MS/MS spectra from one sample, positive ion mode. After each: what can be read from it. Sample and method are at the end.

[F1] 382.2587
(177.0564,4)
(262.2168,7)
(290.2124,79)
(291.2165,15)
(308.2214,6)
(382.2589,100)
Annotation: Candidate ion formulas, none certain: C21H36NO5+ (91% of fragment height). If C21H36NO5+: fragment formulas: 308.2214 C18H30NO3+, 290.2124 C18H28NO2+, 262.2168 C17H28NO+. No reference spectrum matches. Observed at 274 s.

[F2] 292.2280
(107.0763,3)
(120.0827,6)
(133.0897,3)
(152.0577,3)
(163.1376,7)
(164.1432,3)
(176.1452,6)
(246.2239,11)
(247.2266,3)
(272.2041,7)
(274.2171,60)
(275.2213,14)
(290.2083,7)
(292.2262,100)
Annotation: Losses from the precursor: H2O to 274.2171. Candidate ion formulas, none certain: C18H30NO2+ (28% of fragment height). If right, neutral C18H29NO2, [M+H]+. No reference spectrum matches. Observed at 285 s.

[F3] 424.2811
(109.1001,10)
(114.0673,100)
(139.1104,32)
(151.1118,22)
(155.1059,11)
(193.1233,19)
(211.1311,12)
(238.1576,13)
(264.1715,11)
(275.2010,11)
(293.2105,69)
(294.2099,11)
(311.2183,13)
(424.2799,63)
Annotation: Candidate ion formulas, none certain: C22H38N3O5+ (81% of fragment height). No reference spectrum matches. Observed at 298 s.

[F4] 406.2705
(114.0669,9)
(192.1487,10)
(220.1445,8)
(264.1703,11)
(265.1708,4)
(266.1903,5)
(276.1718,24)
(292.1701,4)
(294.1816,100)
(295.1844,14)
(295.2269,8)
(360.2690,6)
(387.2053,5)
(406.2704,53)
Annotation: Ion formula probably C22H36N3O4+. Observed at 310 s.
Peaks: 406.2704 C22H36N3O4+ (precursor); 295.2269 C18H31O3+; 294.1816 C15H24N3O3+; 292.1701 C20H22NO+; 276.1718 C15H22N3O2+; 266.1903 C19H24N+; 264.1703 C14H22N3O2+; 220.1445 C12H18N3O+; 192.1487 C11H18N3+; 114.0669 C4H8N3O+

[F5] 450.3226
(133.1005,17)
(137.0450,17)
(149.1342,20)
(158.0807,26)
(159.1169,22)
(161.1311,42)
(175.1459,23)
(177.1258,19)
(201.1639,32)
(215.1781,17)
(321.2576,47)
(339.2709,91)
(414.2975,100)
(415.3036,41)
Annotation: Fragments with one fitting formula: 159.1169 C12H15+, 133.1005 C10H13+. No formula scored well. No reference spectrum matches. Observed at 320 s.

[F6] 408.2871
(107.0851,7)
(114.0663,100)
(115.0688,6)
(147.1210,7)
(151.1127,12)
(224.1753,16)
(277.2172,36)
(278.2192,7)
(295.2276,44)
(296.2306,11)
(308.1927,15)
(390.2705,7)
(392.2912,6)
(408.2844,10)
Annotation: Fragments with one fitting formula: 151.1127 C10H15O+, 114.0663 C4H8N3O+, 107.0851 C8H11+. Candidate ion formulas, none certain: C22H38N3O4+ (72% of fragment height). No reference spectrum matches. Observed at 329 s.

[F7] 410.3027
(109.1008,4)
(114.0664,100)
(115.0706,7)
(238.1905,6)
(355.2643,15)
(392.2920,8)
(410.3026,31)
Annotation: Candidate ion formulas, none certain: C22H40N3O4+ (76% of fragment height). If right, neutral C22H39N3O4, [M+H]+. If C22H40N3O4+: assigned ions: 392.2920 C22H38N3O3+, 238.1905 C13H24N3O+, 114.0664 C4H8N3O+, 109.1008 C8H13+. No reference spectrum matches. Observed at 334 s.

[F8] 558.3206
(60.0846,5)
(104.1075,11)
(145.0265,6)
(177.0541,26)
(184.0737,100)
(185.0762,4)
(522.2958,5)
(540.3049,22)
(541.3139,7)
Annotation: Ion C28H49NO8P+, likely [M+H]+ of C28H48NO8P; structure open. Observed at 334 s.
Peaks: 522.2958 C28H45NO6P+ loss of 2 H2O; 184.0737 C5H15NO4P+; 177.0541 C10H9O3+; 145.0265 C2H10O5P+; 104.1075 C5H14NO+

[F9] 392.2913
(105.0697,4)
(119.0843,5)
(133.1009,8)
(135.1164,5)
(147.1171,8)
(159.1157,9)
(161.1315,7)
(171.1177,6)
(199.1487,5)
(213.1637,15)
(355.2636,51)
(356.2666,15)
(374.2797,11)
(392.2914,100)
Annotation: Losses from the precursor: H2O to 374.2797. Candidate ion formulas, none certain: C22H38N3O3+ (68% of fragment height). If right, neutral C22H37N3O3, [M+H]+. If C22H38N3O3+: assigned ions: 374.2797 C22H36N3O2+, 213.1637 C16H21+, 199.1487 C15H19+, 171.1177 C13H15+, 147.1171 C11H15+, 135.1164 C10H15+, 133.1009 C10H13+, 105.0697 C8H9+. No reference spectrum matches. Observed at 343 s.

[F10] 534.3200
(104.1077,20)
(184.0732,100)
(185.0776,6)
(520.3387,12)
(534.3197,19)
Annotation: Ion formula probably C26H49NO8P+. Observed at 362 s.
Peaks: 534.3197 C26H49NO8P+ (precursor); 184.0732 C5H15NO4P+; 104.1077 C5H14NO+

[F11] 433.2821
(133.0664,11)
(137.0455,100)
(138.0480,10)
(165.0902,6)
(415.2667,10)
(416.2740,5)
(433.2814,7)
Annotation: Ion formula probably C23H37N4O4+. Observed at 363 s.
Peaks: 433.2814 C23H37N4O4+ (precursor); 137.0455 C5H5N4O+

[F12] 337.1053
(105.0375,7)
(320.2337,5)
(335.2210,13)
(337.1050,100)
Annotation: The ion is C18H18NaO5+. This ion alone may not settle the call. Observed at 390 s.

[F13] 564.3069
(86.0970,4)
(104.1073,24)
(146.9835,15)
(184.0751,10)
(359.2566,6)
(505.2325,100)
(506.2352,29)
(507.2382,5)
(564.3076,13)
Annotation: Likely the lipid LPC 20:5 (C28H48NO7P, [M+Na]+). Observed at 393 s.
Peaks: 564.3076 C28H48NNaO7P+ (precursor); 505.2325 C25H39NaO7P+ loss of C3H9N; 184.0751 C12H10NO+; 146.9835 C4H4O4P+; 104.1073 C5H14NO+; 86.0970 C5H12N+

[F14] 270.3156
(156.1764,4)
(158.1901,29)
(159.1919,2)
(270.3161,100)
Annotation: Likely Dimethyldioctylammonium, CCCCCCCC[N+](C)(C)CCCCCCCC (C18H40N, [M]+). Likely class: Organonitrogen compounds. Observed at 402 s.
Ranked candidates for C18H40N [M]+: Dimethyldioctylammonium, CCCCCCCC[N+](C)(C)CCCCCCCC (0.83); other (0.17)
Peaks: 270.3161 C18H40N+ (precursor); 158.1901 C10H24N+

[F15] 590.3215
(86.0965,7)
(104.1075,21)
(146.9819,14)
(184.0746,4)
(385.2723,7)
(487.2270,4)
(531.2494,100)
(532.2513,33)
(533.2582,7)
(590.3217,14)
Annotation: Tentatively the lipid LPC 22:6 (C30H50NO7P, [M+Na]+). Observed at 410 s.
Peaks: 590.3217 C30H50NNaO7P+ (precursor); 531.2494 C27H41NaO7P+ loss of C3H9N; 146.9819 C2H5NaO4P+; 104.1075 C5H14NO+; 86.0965 C5H12N+

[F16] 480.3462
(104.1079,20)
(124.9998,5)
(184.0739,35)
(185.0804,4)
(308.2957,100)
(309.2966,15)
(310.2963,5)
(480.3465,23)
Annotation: Ion C24H51NO6P+, likely [M+H]+ of C24H50NO6P; structure open. Observed at 415 s.
Peaks: 480.3465 C24H51NO6P+ (precursor); 308.2957 C20H38NO+; 184.0739 C5H15NO4P+; 124.9998 C2H6O4P+; 104.1079 C5H14NO+

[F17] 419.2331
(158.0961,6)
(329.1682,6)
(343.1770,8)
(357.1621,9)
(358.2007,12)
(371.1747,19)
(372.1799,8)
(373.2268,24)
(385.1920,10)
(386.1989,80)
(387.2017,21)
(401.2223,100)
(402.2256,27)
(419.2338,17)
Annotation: Ion C26H31N2O3+, likely [M+H]+ of C26H30N2O3; structure open. Observed at 419 s.
Peaks: 419.2338 C26H31N2O3+ (precursor); 401.2223 C26H29N2O2+ loss of H2O; 386.1989 C25H26N2O2+•; 385.1920 C25H25N2O2+ loss of CH6O; 373.2268 C25H29N2O+ loss of CH2O2; 371.1747 C24H23N2O2+ loss of C2H8O; 357.1621 C23H21N2O2+ loss of C3H10O; 158.0961 C11H12N+

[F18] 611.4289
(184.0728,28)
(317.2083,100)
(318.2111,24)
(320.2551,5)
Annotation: Ion formula probably C36H60NaO6+. Observed at 438 s.
Peaks: 317.2083 C18H30NaO3+; 184.0728 C9H12O4+•

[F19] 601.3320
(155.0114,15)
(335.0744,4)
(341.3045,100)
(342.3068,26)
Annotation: Likely the lipid LPI 18:0 (C27H53O12P, [M+H]+). Observed at 443 s.
Peaks: 341.3045 C21H41O3+; 335.0744 C9H20O11P+; 155.0114 C3H8O5P+

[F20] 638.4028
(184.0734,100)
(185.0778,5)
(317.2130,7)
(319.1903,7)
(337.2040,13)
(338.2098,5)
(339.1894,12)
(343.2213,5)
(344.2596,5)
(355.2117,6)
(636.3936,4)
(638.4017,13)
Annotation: Tentatively the lipid PC 23:1;O2 (C31H60NO10P, [M+H]+). Observed at 443 s.
Peaks: 638.4017 C31H61NO10P+ (precursor); 355.2117 C19H31O6+; 344.2596 C22H34NO2+; 337.2040 C22H27NO2+•; 319.1903 C19H27O4+; 317.2130 C20H29O3+; 184.0734 C5H15NO4P+

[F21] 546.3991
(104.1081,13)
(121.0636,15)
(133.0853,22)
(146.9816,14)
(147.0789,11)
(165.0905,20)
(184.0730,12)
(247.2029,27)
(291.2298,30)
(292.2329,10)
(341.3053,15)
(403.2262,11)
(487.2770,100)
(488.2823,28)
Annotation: The ion is C29H56NO8+. A better scan would help confirm this. Some main peaks are unassigned, so the spectrum may be mixed. Observed at 459 s.

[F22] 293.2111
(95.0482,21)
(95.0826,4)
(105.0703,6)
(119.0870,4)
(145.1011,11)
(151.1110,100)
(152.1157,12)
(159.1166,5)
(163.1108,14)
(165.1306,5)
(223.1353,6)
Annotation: The ion is C18H29O3+. A better scan would help confirm this. Observed at 459 s.
Peaks: 159.1166 C12H15+; 151.1110 C10H15O+; 145.1011 C11H13+; 105.0703 C8H9+

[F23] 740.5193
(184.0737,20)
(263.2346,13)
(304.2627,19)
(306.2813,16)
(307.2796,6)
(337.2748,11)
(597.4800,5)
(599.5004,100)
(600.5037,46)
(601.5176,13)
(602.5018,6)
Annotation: The ion is C41H75NO8P+. Observed at 484 s.
Peaks: 601.5176 C39H69O4+; 337.2748 C21H37O3+; 306.2813 C20H36NO+; 304.2627 C20H34NO+; 184.0737 C5H15NO4P+

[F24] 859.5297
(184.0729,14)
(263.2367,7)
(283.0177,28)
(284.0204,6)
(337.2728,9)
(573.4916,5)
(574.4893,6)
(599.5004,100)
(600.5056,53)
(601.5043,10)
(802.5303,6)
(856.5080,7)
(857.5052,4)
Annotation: The ion is C45H80O13P+. Observed at 491 s.

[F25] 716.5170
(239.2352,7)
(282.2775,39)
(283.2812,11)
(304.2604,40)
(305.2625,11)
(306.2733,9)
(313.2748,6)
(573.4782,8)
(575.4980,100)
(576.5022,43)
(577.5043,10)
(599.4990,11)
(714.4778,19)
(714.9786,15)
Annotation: Losses from the precursor: C2H8NO4P to 575.4980. No formula scored well. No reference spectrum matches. Observed at 552 s.

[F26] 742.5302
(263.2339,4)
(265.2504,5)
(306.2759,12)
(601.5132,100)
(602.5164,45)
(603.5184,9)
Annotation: Tentatively the lipid PE 36:4 (C41H74NO8P, [M+H]+). What was isolated is the M+2 isotope of that ion. Observed at 572 s.

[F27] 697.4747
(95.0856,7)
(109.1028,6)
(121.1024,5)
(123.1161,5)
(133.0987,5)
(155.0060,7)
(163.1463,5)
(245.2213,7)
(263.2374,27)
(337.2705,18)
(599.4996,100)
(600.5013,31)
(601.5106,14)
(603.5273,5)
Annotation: Losses from the precursor: H3PO4 to 599.4996. Fragments with one fitting formula: 95.0856 C7H11+. No formula scored well. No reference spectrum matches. Observed at 581 s.

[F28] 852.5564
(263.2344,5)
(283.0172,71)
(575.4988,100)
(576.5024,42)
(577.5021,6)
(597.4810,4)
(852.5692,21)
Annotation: Ion formula probably C43H83NO13P+. Observed at 592 s.

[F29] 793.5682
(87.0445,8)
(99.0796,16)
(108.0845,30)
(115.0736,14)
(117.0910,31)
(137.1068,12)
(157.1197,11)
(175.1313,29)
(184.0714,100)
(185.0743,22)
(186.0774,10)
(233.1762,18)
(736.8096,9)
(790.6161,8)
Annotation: Fragments with one fitting formula: 137.1068 C8H13N2+, 87.0445 C4H7O2+. No formula scored well. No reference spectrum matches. Observed at 616 s.

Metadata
Source given for the study: food metagenome
Instrument: maXis
Preparation in this study: Ethanol extraction of food samples; C18 reversed-phase UHPLC on a Bruker maXis Impact, positive-mode LC-MS/MS.
Method: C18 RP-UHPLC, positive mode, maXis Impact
Food group: Other_meats_based_zoo
Extract: ethanol
Material: crocadilian diet - Large 95
Dataset: GFOP - Food - Plate15 grain
Accession: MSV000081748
